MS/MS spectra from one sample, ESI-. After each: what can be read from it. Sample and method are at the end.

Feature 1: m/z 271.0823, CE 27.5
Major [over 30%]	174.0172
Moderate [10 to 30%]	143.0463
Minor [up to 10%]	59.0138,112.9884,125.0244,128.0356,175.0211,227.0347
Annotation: Tentative composition C12H15O7-. Estimated probability 0.89.
Peaks: 174.0172: C6H6O6-•; 125.0244: C6H5O3-; 112.9884: C4HO4-; 59.0138: C2H3O2-

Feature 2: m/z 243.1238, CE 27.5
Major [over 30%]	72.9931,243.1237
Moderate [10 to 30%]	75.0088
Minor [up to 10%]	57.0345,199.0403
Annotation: Tentative composition C12H19O5-. Estimated probability 0.77.
Peaks: 243.1237: precursor; 75.0088: C2H3O3-; 72.9931: C2HO3-; 57.0345: C3H5O-

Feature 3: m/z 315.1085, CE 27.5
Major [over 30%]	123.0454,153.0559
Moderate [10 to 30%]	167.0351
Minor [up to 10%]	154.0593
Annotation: Tentatively Cimidahurinine, OCCc1ccc(O)c(OC2OC(CO)C(O)C(O)C2O)c1 or a related isomer (C14H20O8, [M-H]-). Class: Organooxygen compounds. Estimated probability 0.51.
Peaks: 167.0351: C8H7O4-; 153.0559: C8H9O3-; 123.0454: C7H7O2-
Structure candidates for C14H20O8 [M-H]-, most likely first: 2-Hydroxy-4-(2-hydroxyethyl)phenyl-beta-D-glucopyranoside, OCCc1ccc(OC2OC(CO)C(O)C(O)C2O)c(O)c1: 10%; Cimidahurinine, OCCc1ccc(O)c(OC2OC(CO)C(O)C(O)C2O)c1: 5%; other: 85%

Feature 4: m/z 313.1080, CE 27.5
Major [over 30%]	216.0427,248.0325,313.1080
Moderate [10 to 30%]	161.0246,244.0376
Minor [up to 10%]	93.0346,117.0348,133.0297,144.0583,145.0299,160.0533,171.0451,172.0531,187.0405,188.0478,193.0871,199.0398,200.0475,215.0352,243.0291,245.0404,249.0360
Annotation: Likely formula C18H18O5 ([M-H]-, ion C18H17O5-). Estimated probability 0.99.
Peaks: 313.1080: precursor; 244.0376: C13H8O5-•; 216.0427: C12H8O4-•; 215.0352: C12H7O4- loss of C6H10O; 199.0398: C12H7O3-; 193.0871: C11H13O3-; 187.0405: C11H7O3-; 171.0451: C11H7O2-; 161.0246: C9H5O3-; 145.0299: C9H5O2-; 144.0583: C10H8O-•; 133.0297: C8H5O2-; 117.0348: C8H5O-; 93.0346: C6H5O-

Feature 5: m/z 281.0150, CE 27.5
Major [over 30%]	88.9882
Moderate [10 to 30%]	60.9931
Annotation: Likely formula C8H10O11 ([M-H]-, ion C8H9O11-). Estimated probability 0.82.
Peaks: 88.9882: C2HO4-; 60.9931: CHO3-

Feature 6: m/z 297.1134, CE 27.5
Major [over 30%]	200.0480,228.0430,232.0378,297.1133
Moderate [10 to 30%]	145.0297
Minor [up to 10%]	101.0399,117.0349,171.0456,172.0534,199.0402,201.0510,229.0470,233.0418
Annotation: Likely formula C18H18O4 ([M-H]-, ion C18H17O4-). Estimated probability 0.85.
Peaks: 297.1133: precursor; 228.0430: C13H8O4-•; 200.0480: C12H8O3-•; 199.0402: C12H7O3- loss of C6H10O; 171.0456: C11H7O2-; 145.0297: C9H5O2-; 117.0349: C8H5O-; 101.0399: C8H5-
Structure candidates for C18H18O4 [M-H]-, most likely first: CC(C)=CCOc1ccc(C(=O)C=Cc2ccco2)c(O)c1: 4%; CC(C)=CCOc1ccc(C(=O)c2ccc(O)cc2)c(O)c1: 3%; CC(C)=CCOc1cc(O)c(C(=O)c2ccccc2)c(O)c1: 3%; CC(=O)C=Cc1cc2ccc(=O)oc2cc1OCC=C(C)C (in silico): 3%; other: 87%

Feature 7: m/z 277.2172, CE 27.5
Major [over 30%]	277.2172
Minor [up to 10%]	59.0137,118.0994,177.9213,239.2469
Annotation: Likely formula C18H30O2 ([M-H]-, ion C18H29O2-). Estimated probability 0.80.
Peaks: 277.2172: precursor; 59.0137: C2H3O2-

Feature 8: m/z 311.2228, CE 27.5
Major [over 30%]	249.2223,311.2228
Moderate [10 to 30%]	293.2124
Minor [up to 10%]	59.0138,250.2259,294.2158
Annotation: A weak lead: FA 18:2;O2, C18H32O4, [M-H]-. Estimated probability 0.50.
Peaks: 311.2228: precursor; 293.2124: C18H29O3- loss of H2O; 249.2223: C17H29O- loss of CH2O3; 59.0138: C2H3O2-

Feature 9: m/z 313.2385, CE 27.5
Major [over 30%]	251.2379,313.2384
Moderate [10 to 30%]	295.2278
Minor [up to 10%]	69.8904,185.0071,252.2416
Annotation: A weak lead: FA 18:1;O2, C18H34O4, [M-H]-. Estimated probability 0.52.
Peaks: 313.2384: precursor; 295.2278: C18H31O3- loss of H2O; 251.2379: C17H31O- loss of CH2O3

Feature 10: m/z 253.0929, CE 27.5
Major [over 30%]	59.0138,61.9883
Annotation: Tentative composition C9H17O8-. Estimated probability 0.57.
Peaks: 59.0138: C2H3O2-

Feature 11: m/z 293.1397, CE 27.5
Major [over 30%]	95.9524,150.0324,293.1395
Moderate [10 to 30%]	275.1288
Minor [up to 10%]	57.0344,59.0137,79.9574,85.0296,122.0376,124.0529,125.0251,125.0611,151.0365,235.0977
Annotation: Composition C16H21O5-; not identified further. Estimated probability 1.00.
Peaks: 293.1395: precursor; 275.1288: C16H19O4- loss of H2O; 235.0977: C13H15O4- loss of C3H6O; 150.0324: C8H6O3-•; 125.0611: C7H9O2-; 125.0251: C6H5O3-; 122.0376: C7H6O2-•; 85.0296: C4H5O2-; 59.0137: C2H3O2-; 57.0344: C3H5O-

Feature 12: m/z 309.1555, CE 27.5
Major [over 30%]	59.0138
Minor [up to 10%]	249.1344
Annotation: Likely formula C11H22O6 ([M+CH3COO]-, ion C13H25O8-). Estimated probability 0.85.
Peaks: 249.1344: C11H21O6- loss of C2H4O2; 59.0138: C2H3O2-

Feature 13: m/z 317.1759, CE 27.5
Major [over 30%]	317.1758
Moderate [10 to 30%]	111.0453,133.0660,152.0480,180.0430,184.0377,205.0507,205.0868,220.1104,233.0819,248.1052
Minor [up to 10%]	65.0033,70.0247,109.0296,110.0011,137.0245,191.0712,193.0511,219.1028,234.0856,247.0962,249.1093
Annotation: [M-H]- of C19H26O4, probably Cohulupone, CC(C)=CCC1(CC=C(C)C)C(=O)C(=O)C(C(=O)C(C)C)C1=O. Estimated probability 0.74.
Peaks: 317.1758: precursor; 248.1052: C14H16O4-•; 233.0819: C13H13O4- loss of C6H12; 220.1104: C13H16O3-•; 219.1028: C13H15O3- loss of C6H10O; 205.0868: C12H13O3-; 205.0507: C11H9O4-; 193.0511: C10H9O4-; 191.0712: C11H11O3-; 180.0430: C9H8O4-•; 152.0480: C8H8O3-•; 137.0245: C7H5O3-; 133.0660: C9H9O-; 111.0453: C6H7O2-; 109.0296: C6H5O2-; 65.0033: C4HO-
Structure candidates for C19H26O4 [M-H]-, most likely first: Cohulupone, CC(C)=CCC1(CC=C(C)C)C(=O)C(=O)C(C(=O)C(C)C)C1=O: 74%; other: 26%

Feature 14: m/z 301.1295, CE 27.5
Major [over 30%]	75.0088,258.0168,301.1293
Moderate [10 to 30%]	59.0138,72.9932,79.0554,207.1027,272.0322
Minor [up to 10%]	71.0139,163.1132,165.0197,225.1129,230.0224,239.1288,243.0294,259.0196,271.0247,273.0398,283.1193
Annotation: Tentative composition C14H21O7-. Estimated probability 0.60.
Peaks: 301.1293: precursor; 283.1193: C14H19O6- loss of H2O; 239.1288: C13H19O4- loss of CH2O3; 225.1129: C12H17O4- loss of C2H4O3; 207.1027: C12H15O3- loss of C2H6O4; 165.0197: C8H5O4-; 163.1132: C11H15O-; 79.0554: C6H7-; 75.0088: C2H3O3-; 72.9932: C2HO3-; 71.0139: C3H3O2-; 59.0138: C2H3O2-

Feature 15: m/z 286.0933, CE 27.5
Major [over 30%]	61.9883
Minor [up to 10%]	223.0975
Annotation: Tentative composition C12H16NO7-. Estimated probability 0.89.

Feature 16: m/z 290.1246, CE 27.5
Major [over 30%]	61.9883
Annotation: Tentative composition C12H20NO7-. Estimated probability 0.57.

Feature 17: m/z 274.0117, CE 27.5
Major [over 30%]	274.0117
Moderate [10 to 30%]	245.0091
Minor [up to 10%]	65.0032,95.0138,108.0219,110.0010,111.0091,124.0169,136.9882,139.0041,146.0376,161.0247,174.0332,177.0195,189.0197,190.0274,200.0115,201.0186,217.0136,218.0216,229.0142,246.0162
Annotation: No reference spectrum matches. No confident formula. Mass differences fit CO to 246.0162, C2H2O3 to 200.0115. Fragments with one fitting formula: 111.0091 C5H3O3-, 95.0138 C5H3O2-.

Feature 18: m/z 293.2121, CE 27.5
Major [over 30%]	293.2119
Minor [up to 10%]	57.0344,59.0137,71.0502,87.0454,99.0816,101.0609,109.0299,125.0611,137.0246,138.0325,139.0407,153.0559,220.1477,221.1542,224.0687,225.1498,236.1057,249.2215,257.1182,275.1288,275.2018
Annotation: Composition C18H29O3-; not identified further. Estimated probability 0.98.
Peaks: 293.2119: precursor; 275.2018: C18H27O2- loss of H2O; 225.1498: C13H21O3- loss of C5H8; 221.1542: C14H21O2- loss of C4H8O; 220.1477: C14H20O2-•; 153.0559: C8H9O3-; 139.0407: C7H7O3-; 138.0325: C7H6O3-•; 137.0246: C7H5O3-; 125.0611: C7H9O2-; 109.0299: C6H5O2-; 101.0609: C5H9O2-; 99.0816: C6H11O-; 87.0454: C4H7O2-; 71.0502: C4H7O-; 59.0137: C2H3O2-; 57.0344: C3H5O-

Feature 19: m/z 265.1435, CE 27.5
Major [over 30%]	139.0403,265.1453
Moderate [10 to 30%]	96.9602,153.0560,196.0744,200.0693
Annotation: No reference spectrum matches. Ranked ion formulas (unconfirmed): C15H21O4- (68% of fragment height). If right, neutral C15H22O4, [M-H]-. Under C15H21O4-: main product ions: 153.0560 C8H9O3-, 139.0403 C7H7O3-.

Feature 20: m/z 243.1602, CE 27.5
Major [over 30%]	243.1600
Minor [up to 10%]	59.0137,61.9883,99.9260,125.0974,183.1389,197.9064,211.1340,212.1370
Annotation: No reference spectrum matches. No confident formula. Mass differences fit CH4O to 211.1340. Fragments with one fitting formula: 125.0974 C8H13O-, 59.0137 C2H3O2-.

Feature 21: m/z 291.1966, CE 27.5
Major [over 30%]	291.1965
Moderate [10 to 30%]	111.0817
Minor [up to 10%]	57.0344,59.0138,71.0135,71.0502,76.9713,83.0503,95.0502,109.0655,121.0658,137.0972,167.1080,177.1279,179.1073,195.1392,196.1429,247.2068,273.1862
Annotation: Likely formula C18H28O3 ([M-H]-, ion C18H27O3-). Class: Fatty Acyls. Estimated probability 0.99.
Peaks: 291.1965: precursor; 273.1862: C18H25O2- loss of H2O; 247.2068: C17H27O- loss of CO2; 195.1392: C12H19O2- loss of C6H8O; 179.1073: C11H15O2-; 177.1279: C12H17O-; 167.1080: C10H15O2-; 137.0972: C9H13O-; 121.0658: C8H9O-; 111.0817: C7H11O-; 109.0655: C7H9O-; 95.0502: C6H7O-; 83.0503: C5H7O-; 71.0502: C4H7O-; 71.0135: C3H3O2-; 59.0138: C2H3O2-; 57.0344: C3H5O-

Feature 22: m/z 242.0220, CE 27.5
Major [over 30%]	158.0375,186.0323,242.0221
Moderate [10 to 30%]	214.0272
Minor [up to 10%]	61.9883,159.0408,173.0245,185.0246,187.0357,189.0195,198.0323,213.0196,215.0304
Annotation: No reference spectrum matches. Ranked ion formulas (unconfirmed): C10H9ClNO4- (85% of fragment height). Mass differences fit CO to 214.0272, CO2 to 198.0323.

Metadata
Study organism: Hypericum longistylum
Mass spectrometer: Q Exactive
Data set: Reference metabolome of Hypericum longistylum, several tissues, redundant spectra removed
